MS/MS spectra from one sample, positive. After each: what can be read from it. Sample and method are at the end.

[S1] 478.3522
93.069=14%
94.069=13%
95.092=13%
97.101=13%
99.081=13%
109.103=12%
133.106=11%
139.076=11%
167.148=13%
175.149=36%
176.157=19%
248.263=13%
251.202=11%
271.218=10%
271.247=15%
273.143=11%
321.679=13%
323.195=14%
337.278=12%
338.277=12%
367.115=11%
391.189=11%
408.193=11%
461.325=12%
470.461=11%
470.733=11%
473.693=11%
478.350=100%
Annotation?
Losses from the precursor: NH3 to 461.325. Low-mass fragments fit 109.103 C8H13+, 97.101 C7H13+. No confident formula. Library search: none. tR 5.5 min.

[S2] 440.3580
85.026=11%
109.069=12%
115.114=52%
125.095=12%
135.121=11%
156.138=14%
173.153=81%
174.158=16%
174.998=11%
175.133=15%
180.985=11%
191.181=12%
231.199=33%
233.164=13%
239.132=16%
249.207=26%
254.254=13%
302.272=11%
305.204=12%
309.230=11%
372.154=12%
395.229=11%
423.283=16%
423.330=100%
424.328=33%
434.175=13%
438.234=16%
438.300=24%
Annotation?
Losses from the precursor: NH3 to 423.330. Low-mass fragments fit 115.114 C7H15O+. No confident formula. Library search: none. tR 5.6 min.

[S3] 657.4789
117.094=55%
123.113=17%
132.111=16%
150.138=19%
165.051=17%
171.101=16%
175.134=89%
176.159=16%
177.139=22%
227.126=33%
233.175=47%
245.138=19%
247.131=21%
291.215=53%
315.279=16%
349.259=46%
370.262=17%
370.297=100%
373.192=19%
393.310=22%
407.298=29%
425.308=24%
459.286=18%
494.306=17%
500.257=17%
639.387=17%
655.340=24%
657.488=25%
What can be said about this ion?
Composition C33H69O12+; not identified further. This scan alone may not settle the call. tR 5.3 min.

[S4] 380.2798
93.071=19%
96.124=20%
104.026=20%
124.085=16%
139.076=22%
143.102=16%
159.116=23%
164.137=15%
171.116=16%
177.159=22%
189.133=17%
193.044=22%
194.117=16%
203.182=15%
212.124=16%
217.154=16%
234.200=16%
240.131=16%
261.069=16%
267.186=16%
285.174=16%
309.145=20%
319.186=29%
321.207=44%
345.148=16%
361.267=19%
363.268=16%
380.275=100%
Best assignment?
Best ion formula, uncertain: C22H38NO4+. Much of the strong signal is not assigned to this ion. tR 5.0 min.

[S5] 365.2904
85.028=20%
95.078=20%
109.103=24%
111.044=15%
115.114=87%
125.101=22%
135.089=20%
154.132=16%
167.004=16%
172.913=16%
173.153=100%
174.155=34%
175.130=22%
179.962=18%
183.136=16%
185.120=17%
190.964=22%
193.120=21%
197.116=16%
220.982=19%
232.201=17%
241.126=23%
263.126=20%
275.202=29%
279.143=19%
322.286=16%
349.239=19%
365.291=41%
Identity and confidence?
Best ion formula, uncertain: C19H41O6+. This scan alone may not settle the call. Much of the strong signal is not assigned to this ion. tR 5.3 min.

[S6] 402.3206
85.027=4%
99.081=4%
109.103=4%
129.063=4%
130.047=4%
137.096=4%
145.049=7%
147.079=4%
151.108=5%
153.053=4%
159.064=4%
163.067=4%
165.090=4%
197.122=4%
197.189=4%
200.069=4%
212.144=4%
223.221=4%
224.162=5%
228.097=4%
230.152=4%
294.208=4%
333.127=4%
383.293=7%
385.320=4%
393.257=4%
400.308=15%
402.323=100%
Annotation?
Low-mass fragments fit 109.103 C8H13+. No confident formula. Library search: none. tR 5.0 min.

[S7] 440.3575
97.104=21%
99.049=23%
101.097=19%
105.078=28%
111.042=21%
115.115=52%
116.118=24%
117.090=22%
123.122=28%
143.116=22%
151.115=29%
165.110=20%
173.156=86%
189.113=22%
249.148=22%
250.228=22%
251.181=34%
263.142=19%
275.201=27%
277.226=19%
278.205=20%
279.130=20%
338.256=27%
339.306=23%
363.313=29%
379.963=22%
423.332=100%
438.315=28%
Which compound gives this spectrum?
Composition C22H50NO7+; not identified further. This scan alone may not settle the call. tR 5.7 min.

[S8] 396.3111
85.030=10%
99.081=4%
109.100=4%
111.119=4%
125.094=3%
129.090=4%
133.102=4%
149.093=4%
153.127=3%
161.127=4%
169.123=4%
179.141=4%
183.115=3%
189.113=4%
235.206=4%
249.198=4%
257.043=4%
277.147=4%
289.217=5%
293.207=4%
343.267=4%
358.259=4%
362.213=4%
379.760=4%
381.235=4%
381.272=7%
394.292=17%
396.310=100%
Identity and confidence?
Best ion formula, uncertain: C23H42NO4+. This scan alone may not settle the call. tR 5.5 min.

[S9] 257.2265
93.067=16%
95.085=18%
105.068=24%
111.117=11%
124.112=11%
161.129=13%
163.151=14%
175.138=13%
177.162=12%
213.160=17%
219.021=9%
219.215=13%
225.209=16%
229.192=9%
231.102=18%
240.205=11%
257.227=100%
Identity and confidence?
Best ion formula, uncertain: C19H29+. This scan alone may not settle the call. tR 5.5 min.

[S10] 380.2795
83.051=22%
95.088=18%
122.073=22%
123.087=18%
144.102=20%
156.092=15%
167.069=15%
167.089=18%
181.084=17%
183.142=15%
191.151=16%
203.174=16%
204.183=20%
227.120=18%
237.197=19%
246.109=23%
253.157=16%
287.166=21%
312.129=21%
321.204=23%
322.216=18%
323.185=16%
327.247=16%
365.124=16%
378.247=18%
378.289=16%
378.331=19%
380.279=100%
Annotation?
Best ion formula, uncertain: C22H38NO4+. This scan alone may not settle the call. Much of the strong signal is not assigned to this ion. tR 4.9 min.

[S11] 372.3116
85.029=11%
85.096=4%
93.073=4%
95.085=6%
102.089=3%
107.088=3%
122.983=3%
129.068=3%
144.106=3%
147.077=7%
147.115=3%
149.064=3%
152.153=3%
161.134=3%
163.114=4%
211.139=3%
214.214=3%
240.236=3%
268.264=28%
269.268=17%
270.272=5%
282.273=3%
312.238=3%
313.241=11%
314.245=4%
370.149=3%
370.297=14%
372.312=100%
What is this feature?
Best ion formula, uncertain: C21H42NO4+. This scan alone may not settle the call. tR 5.5 min.

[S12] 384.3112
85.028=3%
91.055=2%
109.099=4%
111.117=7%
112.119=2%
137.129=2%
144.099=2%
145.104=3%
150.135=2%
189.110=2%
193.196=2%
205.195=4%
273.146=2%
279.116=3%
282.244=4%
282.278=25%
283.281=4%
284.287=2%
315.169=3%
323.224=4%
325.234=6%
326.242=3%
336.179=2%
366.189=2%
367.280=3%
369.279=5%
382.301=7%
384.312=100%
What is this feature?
Best ion formula, uncertain: C22H42NO4+. Estimated probability 0.60. tR 5.5 min.
Annotated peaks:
- 384.312 C22H42NO4+ (precursor)
- 367.280 C22H39O4+
- 325.234 C19H33O4+
- 282.278 C18H36NO+
- 282.244 C17H32NO2+
- 205.195 C15H25+
- 193.196 C14H25+
- 189.110 C9H17O4+
- 111.117 C8H15+
- 91.055 C7H7+
- 85.028 C4H5O2+

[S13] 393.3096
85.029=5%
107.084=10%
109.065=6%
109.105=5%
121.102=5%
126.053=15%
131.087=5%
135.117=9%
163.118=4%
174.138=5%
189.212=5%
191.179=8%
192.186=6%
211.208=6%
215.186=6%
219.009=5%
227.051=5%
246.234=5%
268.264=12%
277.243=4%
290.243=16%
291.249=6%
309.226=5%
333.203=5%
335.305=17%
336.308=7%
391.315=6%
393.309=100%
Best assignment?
Tentatively Myristamidopropyl betaine, CCCCCCCCCCCCCC(=O)NCCC[N+](C)(C)CC(=O)[O-] or a related isomer (C21H42N2O3, [M+Na]+). Estimated probability 0.60. tR 5.3 min.
Annotated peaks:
- 393.309 C21H42N2NaO3+ (precursor)
- 290.243 C17H33NNaO+
- 268.264 C17H34NO+
- 211.208 C14H27O+
- 135.117 C10H15+
- 131.087 C10H11+
- 126.053 C4H9NNaO2+
- 121.102 C9H13+
- 109.065 C7H9O+
- 85.029 C4H5O2+
Chance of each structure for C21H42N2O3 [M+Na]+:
- Myristamidopropyl betaine, CCCCCCCCCCCCCC(=O)NCCC[N+](C)(C)CC(=O)[O-], p=0.60
- not listed, p=0.40

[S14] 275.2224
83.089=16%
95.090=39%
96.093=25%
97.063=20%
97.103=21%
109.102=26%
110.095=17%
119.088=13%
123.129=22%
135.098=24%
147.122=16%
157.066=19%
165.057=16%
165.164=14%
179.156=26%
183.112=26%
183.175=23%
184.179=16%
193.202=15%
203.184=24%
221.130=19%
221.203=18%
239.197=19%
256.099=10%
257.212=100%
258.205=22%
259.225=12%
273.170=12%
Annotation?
Tentatively the lipid MG 12:0 (C15H30O4, [M+H]+). Much of the strong signal is not assigned to this ion. tR 5.6 min.

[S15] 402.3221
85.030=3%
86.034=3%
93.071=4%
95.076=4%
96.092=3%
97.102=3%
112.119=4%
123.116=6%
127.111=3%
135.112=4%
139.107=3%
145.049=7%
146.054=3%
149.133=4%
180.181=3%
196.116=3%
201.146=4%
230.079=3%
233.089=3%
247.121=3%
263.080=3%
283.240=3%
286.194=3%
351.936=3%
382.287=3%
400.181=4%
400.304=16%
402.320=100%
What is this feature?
Low-mass fragments fit 97.102 C7H13+, 93.071 C7H9+, 85.030 C4H5O2+. No confident formula. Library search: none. tR 5.1 min.

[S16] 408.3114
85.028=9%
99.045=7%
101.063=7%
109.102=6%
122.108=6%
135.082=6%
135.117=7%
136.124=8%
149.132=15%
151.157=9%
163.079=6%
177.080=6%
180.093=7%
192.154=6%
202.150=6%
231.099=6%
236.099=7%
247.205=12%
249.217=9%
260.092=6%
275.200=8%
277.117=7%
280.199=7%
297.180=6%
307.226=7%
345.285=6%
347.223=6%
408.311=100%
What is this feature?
Best ion formula, uncertain: C24H42NO4+. Estimated probability 0.60. tR 5.6 min.
Annotated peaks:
- 408.311 C24H42NO4+ (precursor)
- 307.226 C19H31O3+
- 275.200 C18H27O2+
- 247.205 C17H27O+
- 149.132 C11H17+
- 135.117 C10H15+
- 135.082 C9H11O+
- 109.102 C8H13+
- 99.045 C5H7O2+
- 85.028 C4H5O2+

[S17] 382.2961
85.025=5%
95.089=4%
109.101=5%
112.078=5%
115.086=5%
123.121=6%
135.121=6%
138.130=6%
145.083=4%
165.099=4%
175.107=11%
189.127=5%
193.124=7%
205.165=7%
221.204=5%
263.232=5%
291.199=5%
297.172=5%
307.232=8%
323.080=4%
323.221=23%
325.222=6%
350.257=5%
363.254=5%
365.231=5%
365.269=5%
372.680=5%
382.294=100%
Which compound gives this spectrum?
Best ion formula, uncertain: C22H40NO4+. tR 5.4 min.

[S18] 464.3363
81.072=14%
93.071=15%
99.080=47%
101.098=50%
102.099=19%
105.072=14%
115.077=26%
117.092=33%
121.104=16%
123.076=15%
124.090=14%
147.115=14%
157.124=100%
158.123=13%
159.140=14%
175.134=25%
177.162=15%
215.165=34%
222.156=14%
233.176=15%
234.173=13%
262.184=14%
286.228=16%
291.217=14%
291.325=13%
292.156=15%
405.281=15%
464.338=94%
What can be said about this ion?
Low-mass fragments fit 159.140 C9H19O2+, 115.077 C6H11O2+, 101.098 C6H13O+, 93.071 C7H9+. No confident formula. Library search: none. tR 5.3 min.

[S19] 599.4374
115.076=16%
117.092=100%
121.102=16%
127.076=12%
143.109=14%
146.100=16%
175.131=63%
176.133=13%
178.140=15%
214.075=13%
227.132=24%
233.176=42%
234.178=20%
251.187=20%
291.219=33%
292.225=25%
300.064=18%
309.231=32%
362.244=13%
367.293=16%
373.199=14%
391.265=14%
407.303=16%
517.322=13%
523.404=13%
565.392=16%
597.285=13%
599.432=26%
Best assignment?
Likely PPG (10), CC(O)COC(C)COC(C)COC(C)COC(C)COC(C)COC(C)COC(C)COC(C)COC(C)CO or a close isomer (C30H62O11, [M+H]+). tR 5.0 min.

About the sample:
Organism or sample type: Homo sapiens
Mass spectrometer: maXis
Preparation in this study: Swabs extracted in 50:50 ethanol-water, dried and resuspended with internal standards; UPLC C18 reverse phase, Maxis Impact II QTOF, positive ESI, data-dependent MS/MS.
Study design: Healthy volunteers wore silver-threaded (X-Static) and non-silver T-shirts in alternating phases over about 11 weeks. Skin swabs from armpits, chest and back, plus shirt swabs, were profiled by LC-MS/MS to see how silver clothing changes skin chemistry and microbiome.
Clinical group: healthy
Material: skin swab, armpit
Method: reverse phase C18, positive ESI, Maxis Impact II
Time: Week 11
Title: Lululemon clothes study
